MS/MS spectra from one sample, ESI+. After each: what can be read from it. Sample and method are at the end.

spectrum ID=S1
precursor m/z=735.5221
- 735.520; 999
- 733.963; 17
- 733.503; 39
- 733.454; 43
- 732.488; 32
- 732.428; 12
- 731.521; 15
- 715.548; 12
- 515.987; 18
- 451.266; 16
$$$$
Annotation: Tentative composition C37H76NaO12+. Another ion of the same compound would help confirm this. Eluted at 307 s.

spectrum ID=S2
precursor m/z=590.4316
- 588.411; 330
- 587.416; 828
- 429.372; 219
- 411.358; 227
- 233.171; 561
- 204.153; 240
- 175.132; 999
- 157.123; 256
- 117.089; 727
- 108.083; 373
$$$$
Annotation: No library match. Formula: undetermined. Low-mass fragments fit 157.123 C9H17O2+. Eluted at 325 s.

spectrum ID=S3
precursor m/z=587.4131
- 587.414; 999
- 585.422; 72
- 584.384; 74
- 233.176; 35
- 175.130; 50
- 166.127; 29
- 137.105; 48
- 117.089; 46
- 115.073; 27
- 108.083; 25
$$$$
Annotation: Tentative composition C30H60NaO9+. This scan alone may not settle the call. Eluted at 327 s.

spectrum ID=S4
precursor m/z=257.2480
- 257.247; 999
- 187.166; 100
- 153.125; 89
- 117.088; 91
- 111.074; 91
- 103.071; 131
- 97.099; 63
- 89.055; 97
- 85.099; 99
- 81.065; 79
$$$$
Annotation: Tentative composition C16H33O2+. Eluted at 327 s.

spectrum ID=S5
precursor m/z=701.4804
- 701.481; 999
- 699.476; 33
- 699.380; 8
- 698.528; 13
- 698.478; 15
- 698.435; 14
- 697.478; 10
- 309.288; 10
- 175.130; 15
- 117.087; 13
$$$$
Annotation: Tentative composition C36H70NaO11+. This scan alone may not settle the call. Eluted at 328 s.

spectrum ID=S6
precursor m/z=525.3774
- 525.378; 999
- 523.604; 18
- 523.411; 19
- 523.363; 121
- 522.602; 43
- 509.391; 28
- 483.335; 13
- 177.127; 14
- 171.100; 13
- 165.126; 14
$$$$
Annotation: The ion is C28H54NaO7+. This scan alone may not settle the call. Eluted at 333 s.

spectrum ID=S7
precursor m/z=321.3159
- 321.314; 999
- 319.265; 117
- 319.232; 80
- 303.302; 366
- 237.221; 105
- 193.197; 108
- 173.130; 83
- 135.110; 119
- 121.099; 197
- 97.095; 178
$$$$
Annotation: Tentative composition C22H41O+. This scan alone may not settle the call. Eluted at 326 s.

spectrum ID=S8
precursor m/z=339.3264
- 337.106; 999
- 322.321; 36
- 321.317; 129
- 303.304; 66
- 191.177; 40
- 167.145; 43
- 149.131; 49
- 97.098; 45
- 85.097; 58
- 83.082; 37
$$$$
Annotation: Tentative composition C22H43O2+. Some main peaks are unassigned, so the spectrum may be mixed. Eluted at 326 s.

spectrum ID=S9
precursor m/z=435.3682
- 435.369; 999 "C24H51O6+ (precursor)"
- 240.154; 161
- 239.148; 732 "C10H23O6+"
- 195.123; 96 "C8H19O5+"
- 177.115; 103
- 133.084; 692
- 113.130; 72
- 89.057; 387
- 85.098; 126
- 83.082; 76
$$$$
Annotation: C24H51O6+; most likely C24H50O6 as [M+H]+. No structure assigned. This scan alone may not settle the call. Eluted at 305 s.
Candidates for C24H50O6 [M+H]+, with the chance of each: CCCCCCCCCCCCCCOCCOCCOCCOCCOCCO (0.40) | CCCCCCCCOCCOCCOCCOCCOCCOCCCCCC (0.03) | CCCCCCCCCCOCCOCCOCCOCCOCCOCCCC (0.03) | not listed (0.54)

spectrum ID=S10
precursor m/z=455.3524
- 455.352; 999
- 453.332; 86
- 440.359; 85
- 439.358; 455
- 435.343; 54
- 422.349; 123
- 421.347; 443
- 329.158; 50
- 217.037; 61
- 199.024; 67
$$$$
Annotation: Tentative composition C30H47O3+. This scan alone may not settle the call. Eluted at 318 s.

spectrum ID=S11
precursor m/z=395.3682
- 395.368; 999 "C29H47+ (precursor)"
- 275.275; 29 "C20H35+"
- 255.212; 29 "C19H27+"
- 173.131; 42 "C13H17+"
- 161.132; 28 "C12H17+"
- 159.115; 112 "C12H15+"
- 147.115; 55 "C11H15+"
- 145.099; 81 "C11H13+"
- 133.099; 60 "C10H13+"
- 81.066; 41
$$$$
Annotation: Tentative composition C29H47+. Class: Steroids and steroid derivatives. Eluted at 309 s.
Candidates, with the chance of each: Ikshusterol, CCC(CCC(C)C1CCC2C3C(O)C=C4CC(O)CCC4(C)C3CCC12C)C(C)C as [M+H-2H2O]+ (0.19) | Stigmast-4-ene-3,6-diol, CCC(CCC(C)C1CCC2C3CC(O)C4=CC(O)CCC4(C)C3CCC12C)C(C)C as [M+H-2H2O]+ (0.04) | CCC(CCC(C)C1CCC2C3C=CC4=CC=CCC4(C)C3CCC12C)C(C)C as [M+H]+ (0.04) | not listed (0.73)

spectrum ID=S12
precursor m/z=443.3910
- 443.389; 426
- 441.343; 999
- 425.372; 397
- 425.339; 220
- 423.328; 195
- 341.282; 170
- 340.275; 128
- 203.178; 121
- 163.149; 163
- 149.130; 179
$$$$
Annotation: Tentative composition C30H51O2+. This scan alone may not settle the call. Eluted at 321 s.

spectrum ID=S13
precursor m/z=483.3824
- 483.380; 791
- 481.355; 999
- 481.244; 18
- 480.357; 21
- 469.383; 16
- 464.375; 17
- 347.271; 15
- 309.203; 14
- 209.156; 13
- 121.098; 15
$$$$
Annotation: Tentative composition C30H52NaO3+. This scan alone may not settle the call. Eluted at 334 s.

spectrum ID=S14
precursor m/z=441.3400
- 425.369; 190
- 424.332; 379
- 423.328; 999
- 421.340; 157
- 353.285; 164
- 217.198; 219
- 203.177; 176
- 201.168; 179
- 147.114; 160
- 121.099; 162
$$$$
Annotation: Tentative composition C29H45O3+. This scan alone may not settle the call. Eluted at 322 s.

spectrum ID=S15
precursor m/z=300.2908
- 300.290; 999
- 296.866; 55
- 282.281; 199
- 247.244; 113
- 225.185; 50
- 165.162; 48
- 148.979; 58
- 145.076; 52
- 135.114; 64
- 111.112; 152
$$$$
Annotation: Tentative composition C18H38NO2+. Eluted at 313 s.

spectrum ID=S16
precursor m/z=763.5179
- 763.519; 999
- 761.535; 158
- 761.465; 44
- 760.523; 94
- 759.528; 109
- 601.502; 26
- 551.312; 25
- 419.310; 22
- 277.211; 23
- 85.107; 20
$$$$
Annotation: The ion is C42H77NaO8P+. Another ion of the same compound would help confirm this. Eluted at 323 s.

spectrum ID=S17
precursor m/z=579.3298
- 579.330; 751 "C28H52O10P+ (precursor)"
- 523.268; 250 "C24H44O10P+ loss of C4H8"
- 505.257; 433 "C24H42O9P+ loss of C4H10O"
- 449.194; 694 "C20H34O9P+"
- 393.132; 201 "C16H26O9P+"
- 375.121; 197
- 319.059; 302
- 262.995; 999
- 237.053; 200
- 180.989; 408 "C4H6O6P+"
$$$$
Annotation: Tentative composition C28H52O10P+. Eluted at 318 s.

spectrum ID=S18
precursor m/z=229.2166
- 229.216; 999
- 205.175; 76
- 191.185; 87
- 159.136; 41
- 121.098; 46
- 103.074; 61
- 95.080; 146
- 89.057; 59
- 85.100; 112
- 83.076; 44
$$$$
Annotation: Tentative composition C14H29O2+. Eluted at 305 s.

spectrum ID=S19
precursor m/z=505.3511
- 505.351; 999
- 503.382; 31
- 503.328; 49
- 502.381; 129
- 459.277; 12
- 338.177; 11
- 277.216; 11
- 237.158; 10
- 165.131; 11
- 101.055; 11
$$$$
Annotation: Tentative composition C28H50NaO6+. Another ion of the same compound would help confirm this. Eluted at 315 s.

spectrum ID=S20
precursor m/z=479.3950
- 479.394; 909 "C26H55O7+ (precursor)"
- 477.323; 152
- 465.385; 165
- 283.175; 999 "C12H27O7+"
- 215.019; 133
- 177.110; 413
- 133.084; 730
- 113.129; 188
- 89.056; 606
- 85.098; 190
$$$$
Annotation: Tentative composition C26H55O7+. This scan alone may not settle the call. Eluted at 303 s.
Candidates for C26H54O7 [M+H]+, with the chance of each: 3,6,9,12,15,18-Hexaoxadotriacontan-1-ol, CCCCCCCCCCCCCCOCCOCCOCCOCCOCCOCCO (0.28) | CCCCCCCCOCCOCCOCCOCCOCCOCCOCCCCCC (0.05) | CCCCCCCCCCCCCCC(O)COCCOCCOCCOCCOCCO (0.04) | CCCCCCCCCCOCCOCCOCCOCCOCCOCCCCCCO (0.04) | CCCCCCCCCCOCCOCCOCCOCCOCCOCCOCCCC (0.03) | not listed (0.56)

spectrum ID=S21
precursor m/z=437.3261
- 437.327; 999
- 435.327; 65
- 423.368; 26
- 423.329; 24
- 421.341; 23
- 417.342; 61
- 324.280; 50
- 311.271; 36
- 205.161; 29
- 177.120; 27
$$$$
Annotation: Tentative composition C24H46NaO5+. Another ion of the same compound would help confirm this. Eluted at 334 s.

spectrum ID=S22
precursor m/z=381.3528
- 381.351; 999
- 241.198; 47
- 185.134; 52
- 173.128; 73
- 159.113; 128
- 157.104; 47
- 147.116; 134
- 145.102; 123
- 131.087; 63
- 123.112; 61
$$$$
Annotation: Tentative composition C28H45+. This scan alone may not settle the call. Eluted at 304 s.

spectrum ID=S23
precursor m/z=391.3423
- 391.342; 940 "C22H47O5+ (precursor)"
- 196.128; 164
- 195.121; 999 "C8H19O5+"
- 177.110; 189
- 133.083; 450
- 113.131; 85 "C8H17+"
- 107.068; 67 "C4H11O3+"
- 99.116; 82 "C7H15+"
- 89.056; 291
- 85.097; 66
$$$$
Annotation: C22H47O5+; most likely C22H46O5 as [M+H]+. No structure assigned. This scan alone may not settle the call. Eluted at 305 s.
Candidates for C22H46O5 [M+H]+, with the chance of each: 2-[2-[2-(2-tetradecoxyethoxy)ethoxy]ethoxy]ethanol, CCCCCCCCCCCCCCOCCOCCOCCOCCO (0.28) | 2-[2-[2-(2-tetradecan-6-yloxyethoxy)ethoxy]ethoxy]ethanol, CCCCCCCCC(CCCCC)OCCOCCOCCOCCO (0.05) | 2-[2-[2-(2-tetradecan-7-yloxyethoxy)ethoxy]ethoxy]ethanol, CCCCCCCC(CCCCCC)OCCOCCOCCOCCO (0.03) | not listed (0.64)

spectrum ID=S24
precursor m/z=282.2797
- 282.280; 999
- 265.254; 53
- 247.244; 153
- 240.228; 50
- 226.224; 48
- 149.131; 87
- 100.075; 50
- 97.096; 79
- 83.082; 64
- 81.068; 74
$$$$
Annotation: The ion is C18H36NO+. Eluted at 313 s.

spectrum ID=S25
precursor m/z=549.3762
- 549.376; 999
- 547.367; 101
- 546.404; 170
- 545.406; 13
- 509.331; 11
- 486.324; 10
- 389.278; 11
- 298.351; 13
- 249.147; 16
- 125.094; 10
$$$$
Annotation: Tentative composition C32H53O7+. This scan alone may not settle the call. Eluted at 316 s.

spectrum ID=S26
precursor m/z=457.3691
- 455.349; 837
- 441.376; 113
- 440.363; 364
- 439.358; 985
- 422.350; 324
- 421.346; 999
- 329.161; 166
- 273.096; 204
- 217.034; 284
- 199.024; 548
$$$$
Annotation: Tentative composition C30H49O3+. This scan alone may not settle the call. Eluted at 319 s.

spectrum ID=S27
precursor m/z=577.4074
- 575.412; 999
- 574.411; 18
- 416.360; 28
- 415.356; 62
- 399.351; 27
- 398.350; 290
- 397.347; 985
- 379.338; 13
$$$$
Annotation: Tentative composition C34H57O7+. This scan alone may not settle the call. Eluted at 306 s.

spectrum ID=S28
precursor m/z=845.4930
- 424.253; 194
- 423.252; 999
- 368.192; 49
- 367.189; 166
- 349.180; 108
- 311.128; 80
- 293.115; 108
- 237.053; 189
- 198.999; 38
- 180.988; 305 "C4H6O6P+"
$$$$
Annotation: Tentative composition C40H79O14P2+. Eluted at 297 s.

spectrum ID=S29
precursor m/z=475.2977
- 475.297; 300 "C28H44O4P+ (precursor)"
- 473.364; 121
- 472.366; 128
- 420.239; 110
- 419.236; 588 "C24H36O4P+ loss of C4H8"
- 364.174; 200
- 363.172; 999 "C20H28O4P+"
- 308.114; 79
- 307.110; 500 "C16H20O4P+"
- 251.047; 190
$$$$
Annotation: Tentatively bis(2,4-ditert-butylphenyl) hydrogen phosphate, CC(C)(C)c1ccc(OP(=O)(O)Oc2ccc(C(C)(C)C)cc2C(C)(C)C)c(C(C)(C)C)c1 (C28H43O4P, [M+H]+). Class: Organic phosphoric acids and derivatives. Eluted at 329 s.
Candidates for C28H43O4P [M+H]+, with the chance of each: bis(2,4-ditert-butylphenyl) hydrogen phosphate, CC(C)(C)c1ccc(OP(=O)(O)Oc2ccc(C(C)(C)C)cc2C(C)(C)C)c(C(C)(C)C)c1 (0.55) | not listed (0.45)

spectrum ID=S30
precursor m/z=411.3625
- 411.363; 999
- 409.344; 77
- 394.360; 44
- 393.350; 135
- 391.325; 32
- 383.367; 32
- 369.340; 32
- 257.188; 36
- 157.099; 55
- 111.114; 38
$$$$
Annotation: Tentative composition C29H47O+. Eluted at 316 s.

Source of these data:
Sample origin: Homo sapiens
Mass spectrometer: maXis
Sample: material: skin; clinical group: healthy
Data set: DrugMetabolism
MassIVE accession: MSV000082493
